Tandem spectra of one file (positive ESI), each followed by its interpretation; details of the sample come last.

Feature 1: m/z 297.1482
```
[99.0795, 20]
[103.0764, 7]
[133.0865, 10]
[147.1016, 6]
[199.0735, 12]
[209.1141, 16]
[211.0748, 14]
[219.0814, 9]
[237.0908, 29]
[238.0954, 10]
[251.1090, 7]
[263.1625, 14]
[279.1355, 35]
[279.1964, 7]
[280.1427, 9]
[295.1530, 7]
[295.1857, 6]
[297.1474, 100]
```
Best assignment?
C19H21O3+; most likely C19H20O3 as [M+H]+. No structure assigned. RT 3.9 min.

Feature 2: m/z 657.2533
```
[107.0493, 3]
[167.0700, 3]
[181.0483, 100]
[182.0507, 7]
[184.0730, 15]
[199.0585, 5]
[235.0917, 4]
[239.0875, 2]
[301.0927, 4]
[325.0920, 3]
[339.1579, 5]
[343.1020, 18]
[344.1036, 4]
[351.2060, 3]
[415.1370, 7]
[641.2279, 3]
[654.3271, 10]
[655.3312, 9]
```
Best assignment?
Ion formula probably C34H41O13+. A better scan would help confirm this. (p = 0.79). RT 3.9 min.
Peak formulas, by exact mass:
- 181.0483: C9H9O4+
- 184.0730: C9H12O4+•
- 199.0585: C9H11O5+
- 339.1579: C21H23O4+
- 343.1020: C15H19O9+
- 415.1370: C22H23O8+

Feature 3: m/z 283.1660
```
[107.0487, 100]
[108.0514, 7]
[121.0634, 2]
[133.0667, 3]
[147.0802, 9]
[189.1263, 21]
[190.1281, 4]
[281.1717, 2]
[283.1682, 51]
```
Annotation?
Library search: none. Candidate ion formulas, none certain: C14H23N2O4+ (score 0.49, explains 73%); C12H28O5P+ (score 0.46, explains 53%). RT 3.9 min.

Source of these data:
Study organism: Homo sapiens
Mass spectrometer: maXis
Preparation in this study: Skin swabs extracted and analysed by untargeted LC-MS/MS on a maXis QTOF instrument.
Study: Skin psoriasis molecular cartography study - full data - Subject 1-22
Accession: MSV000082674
